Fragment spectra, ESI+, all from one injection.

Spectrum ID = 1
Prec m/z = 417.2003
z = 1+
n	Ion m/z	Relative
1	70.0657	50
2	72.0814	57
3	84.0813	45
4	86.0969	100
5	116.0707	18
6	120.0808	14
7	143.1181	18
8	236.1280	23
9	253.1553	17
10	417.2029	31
Ion C22H29N2O6+, likely [M+H]+ of C22H28N2O6; structure open. Estimated probability 0.87. It comes off at 2.8 min.
Annotated peaks: 70.0657 = C4H8N+; 72.0814 = C4H10N+; 84.0813 = C5H10N+; 86.0969 = C5H12N+; 116.0707 = C5H10NO2+; 120.0808 = C8H10N+; 143.1181 = C7H15N2O+; 236.1280 = C13H18NO3+; 253.1553 = C13H21N2O3+; 417.2029 = C22H29N2O6+ precursor
Candidates for C22H28N2O6 [M+H]+, with the chance of each: O=C(CCc1ccc(O)c(O)c1)NCCCCNC(=O)CCc1ccc(O)c(O)c1 (in silico) (15%); O=C(CCc1ccc(O)cc1O)NCCCCNC(=O)CCc1ccc(O)cc1O (5%); other (80%)

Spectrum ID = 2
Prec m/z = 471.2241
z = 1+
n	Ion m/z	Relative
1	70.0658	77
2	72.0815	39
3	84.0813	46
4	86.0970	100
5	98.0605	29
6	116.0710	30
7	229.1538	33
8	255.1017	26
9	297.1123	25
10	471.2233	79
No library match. No formula scored well. Fragments with one fitting formula: 116.0710 C5H10NO2+, 98.0605 C5H8NO+, 86.0970 C5H12N+, 84.0813 C5H10N+, 72.0815 C4H10N+, 70.0658 C4H8N+. Often a marker: 86.0970 (leucine or isoleucine immonium), 84.0813 (lysine or pipecolate immonium), 70.0658 (proline immonium); isomers are possible. It comes off at 3.0 min.

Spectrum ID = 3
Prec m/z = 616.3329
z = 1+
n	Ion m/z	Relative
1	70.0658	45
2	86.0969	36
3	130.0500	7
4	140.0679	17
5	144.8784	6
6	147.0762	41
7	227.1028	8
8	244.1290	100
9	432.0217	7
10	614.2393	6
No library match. No formula scored well. Fragments with one fitting formula: 147.0762 C5H11N2O3+, 130.0500 C5H8NO3+, 86.0969 C5H12N+, 70.0658 C4H8N+. Often a marker: 86.0969 (leucine or isoleucine immonium), 70.0658 (proline immonium); isomers are possible. It comes off at 4.7 min.

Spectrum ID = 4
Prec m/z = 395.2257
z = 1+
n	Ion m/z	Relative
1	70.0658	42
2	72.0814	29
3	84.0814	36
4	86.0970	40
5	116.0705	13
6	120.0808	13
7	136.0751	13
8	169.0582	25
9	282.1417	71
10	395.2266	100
Ion formula probably C17H32N4NaO5+. Estimated probability 0.69. It comes off at 2.7 min.
Annotated peaks: 70.0658 = C4H8N+; 72.0814 = C4H10N+; 84.0814 = C5H10N+; 86.0970 = C5H12N+; 116.0705 = C5H10NO2+; 120.0808 = C8H10N+; 136.0751 = C8H10NO+; 169.0582 = C5H10N2NaO3+; 395.2266 = C17H32N4NaO5+ precursor

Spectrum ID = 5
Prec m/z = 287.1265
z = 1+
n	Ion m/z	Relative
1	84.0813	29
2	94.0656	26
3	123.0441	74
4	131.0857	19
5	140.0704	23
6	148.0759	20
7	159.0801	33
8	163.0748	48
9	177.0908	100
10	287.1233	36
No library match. No formula scored well. Fragments with one fitting formula: 131.0857 C10H11+, 123.0441 C7H7O2+, 94.0656 C6H8N+, 84.0813 C5H10N+. Often a marker: 84.0813 (lysine or pipecolate immonium); isomers are possible. It comes off at 3.1 min.

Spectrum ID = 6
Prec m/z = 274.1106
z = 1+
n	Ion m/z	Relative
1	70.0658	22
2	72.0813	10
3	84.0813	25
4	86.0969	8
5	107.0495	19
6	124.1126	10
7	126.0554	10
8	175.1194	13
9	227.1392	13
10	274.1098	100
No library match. Tentative formulas, best first: C12H20NO4S+ 0.52; C15H17ClN3+ 0.12. Top candidate: [M+H]+ of C12H19NO4S. If C12H20NO4S+: assigned ions: 126.0554 C6H8NO2+, 124.1126 C8H14N+, 107.0495 C7H7O+, 86.0969 C5H12N+, 84.0813 C5H10N+, 72.0813 C4H10N+, 70.0658 C4H8N+. It comes off at 2.9 min.

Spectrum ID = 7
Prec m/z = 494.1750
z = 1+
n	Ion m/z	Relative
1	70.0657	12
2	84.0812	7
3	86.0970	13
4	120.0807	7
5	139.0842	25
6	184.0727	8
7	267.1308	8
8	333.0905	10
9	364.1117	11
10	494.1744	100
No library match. No formula scored well. Fragments with one fitting formula: 120.0807 C8H10N+, 86.0970 C5H12N+, 84.0812 C5H10N+, 70.0657 C4H8N+. Often a marker: 120.0807 (phenylalanine immonium), 84.0812 (lysine or pipecolate immonium), 70.0657 (proline immonium); isomers are possible. It comes off at 3.7 min.

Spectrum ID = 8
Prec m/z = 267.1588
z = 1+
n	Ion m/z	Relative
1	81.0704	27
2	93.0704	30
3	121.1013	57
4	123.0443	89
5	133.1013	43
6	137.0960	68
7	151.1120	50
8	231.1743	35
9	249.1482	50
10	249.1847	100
Ion C15H23O4+, likely [M+H]+ of C15H22O4; structure open. Estimated probability 0.93. It comes off at 4.4 min.
Annotated peaks: 81.0704 = C6H9+; 93.0704 = C7H9+; 121.1013 = C9H13+; 123.0443 = C7H7O2+; 133.1013 = C10H13+; 137.0960 = C9H13O+; 151.1120 = C10H15O+; 249.1482 = C15H21O3+ loss of H2O
Candidates for C15H22O4 [M+H]+, with the chance of each: O=C(O)CCCCCCCCc1ccc(O)c(O)c1 (22%); O=C(O)CCCCCCCCc1cc(O)cc(O)c1 (in silico) (3%); other (75%)

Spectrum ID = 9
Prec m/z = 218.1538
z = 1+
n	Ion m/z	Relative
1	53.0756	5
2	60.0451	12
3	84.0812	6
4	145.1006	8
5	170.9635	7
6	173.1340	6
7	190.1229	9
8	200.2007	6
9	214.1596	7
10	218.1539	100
Ion formula probably C14H20NO+. Estimated probability 0.86. It comes off at 4.1 min.
Annotated peaks: 60.0451 = C2H6NO+; 84.0812 = C5H10N+; 145.1006 = C11H13+ loss of C3H7NO; 190.1229 = C12H16NO+ loss of C2H4; 218.1539 = C14H20NO+ precursor

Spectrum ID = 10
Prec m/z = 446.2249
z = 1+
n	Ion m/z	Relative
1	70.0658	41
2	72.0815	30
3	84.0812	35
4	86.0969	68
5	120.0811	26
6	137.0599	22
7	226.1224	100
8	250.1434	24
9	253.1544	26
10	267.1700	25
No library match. No formula scored well. Fragments with one fitting formula: 120.0811 C8H10N+, 86.0969 C5H12N+, 84.0812 C5H10N+, 72.0815 C4H10N+, 70.0658 C4H8N+. Often a marker: 120.0811 (phenylalanine immonium), 86.0969 (leucine or isoleucine immonium), 84.0812 (lysine or pipecolate immonium); isomers are possible. It comes off at 3.4 min.

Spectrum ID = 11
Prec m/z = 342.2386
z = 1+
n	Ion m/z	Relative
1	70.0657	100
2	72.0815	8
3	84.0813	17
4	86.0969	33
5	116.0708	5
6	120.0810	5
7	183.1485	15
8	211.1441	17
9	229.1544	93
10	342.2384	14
Ion C17H32N3O4+, likely [M+H]+ of C17H31N3O4; structure open. Likely class: Carboxylic acids and derivatives. Estimated probability 0.97. It comes off at 2.8 min.
Annotated peaks: 70.0657 = C4H8N+; 72.0815 = C4H10N+; 84.0813 = C5H10N+; 86.0969 = C5H12N+; 116.0708 = C5H10NO2+; 120.0810 = C8H10N+; 183.1485 = C10H19N2O+; 211.1441 = C11H19N2O2+; 229.1544 = C11H21N2O3+; 342.2384 = C17H32N3O4+ precursor
Candidates for C17H31N3O4 [M+H]+, with the chance of each: diprotin A, CCC(C)C(N)C(=O)N1CCCC1C(=O)NC(C(=O)O)C(C)CC (13%); Ile-Leu-Pro, CCC(C)C(N)C(=O)NC(CC(C)C)C(=O)N1CCCC1C(=O)O (5%); Ile-Ile-Pro, CCC(C)C(N)C(=O)NC(C(=O)N1CCCC1C(=O)O)C(C)CC (4%); other (78%)

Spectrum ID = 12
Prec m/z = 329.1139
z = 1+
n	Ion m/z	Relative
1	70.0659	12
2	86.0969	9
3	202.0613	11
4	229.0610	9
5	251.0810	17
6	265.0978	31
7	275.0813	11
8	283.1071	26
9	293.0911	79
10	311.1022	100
Ion C17H17N2O5+, likely [M+H]+ of C17H16N2O5; structure open. Estimated probability 0.70. It comes off at 3.8 min.
Annotated peaks: 70.0659 = C4H8N+; 229.0610 = C12H9N2O3+; 251.0810 = C15H11N2O2+ loss of C2H6O3; 265.0978 = C16H13N2O2+ loss of CH2O2 + H2O; 275.0813 = C17H11N2O2+ loss of 3 H2O; 283.1071 = C16H15N2O3+ loss of CH2O2; 311.1022 = C17H15N2O4+ loss of H2O

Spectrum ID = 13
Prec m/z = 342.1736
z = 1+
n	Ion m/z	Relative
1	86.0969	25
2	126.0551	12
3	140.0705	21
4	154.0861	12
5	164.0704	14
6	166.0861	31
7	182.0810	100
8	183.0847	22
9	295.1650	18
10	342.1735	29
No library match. Tentative formulas, best first: C17H28NO4S+ 0.74. Top candidate: [M+H]+ of C17H27NO4S. If C17H28NO4S+: fragment formulas: 182.0810 C9H12NO3+, 166.0861 C9H12NO2+, 164.0704 C9H10NO2+, 154.0861 C8H12NO2+, 140.0705 C7H10NO2+, 126.0551 C6H8NO2+, 86.0969 C5H12N+. It comes off at 3.6 min.

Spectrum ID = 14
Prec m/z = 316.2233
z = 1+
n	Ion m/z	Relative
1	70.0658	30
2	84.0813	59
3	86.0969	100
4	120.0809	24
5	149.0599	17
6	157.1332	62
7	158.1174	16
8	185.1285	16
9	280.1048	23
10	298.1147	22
Ion C15H30N3O4+, likely [M+H]+ of C15H29N3O4; structure open. This scan alone may not settle the call. Estimated probability 0.73. It comes off at 2.6 min.
Annotated peaks: 70.0658 = C4H8N+; 84.0813 = C5H10N+; 86.0969 = C5H12N+; 120.0809 = C8H10N+; 149.0599 = C9H9O2+; 157.1332 = C8H17N2O+; 158.1174 = C8H16NO2+; 185.1285 = C9H17N2O2+
Candidates for C15H29N3O4 [M+H]+, with the chance of each: Leu-Ala-Leu, CC(C)CC(N)C(=O)NC(C)C(=O)NC(CC(C)C)C(=O)O (10%); other (90%)

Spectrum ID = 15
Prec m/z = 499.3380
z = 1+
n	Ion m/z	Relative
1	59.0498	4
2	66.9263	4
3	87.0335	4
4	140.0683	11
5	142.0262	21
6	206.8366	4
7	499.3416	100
Ion formula probably C24H49O10+. What was isolated is the M+2 isotope of that ion. Estimated probability 0.64. It comes off at 4.6 min.

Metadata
Organism: Rattus norvegicus
Instrument: Q Exactive
Sample: latitude and longitude as deposited: 42.06 N, 87.67 W; treatment: prebiotic diet (GOS and polydextrose); method: C18 reverse phase, positive mode, Q Exactive; extract: methanol-water methanol-water (1:1); material: feces; strain: Sprague Dawley; time: time point 1
Title: ONR Primary - Stool and Plasma
Accession: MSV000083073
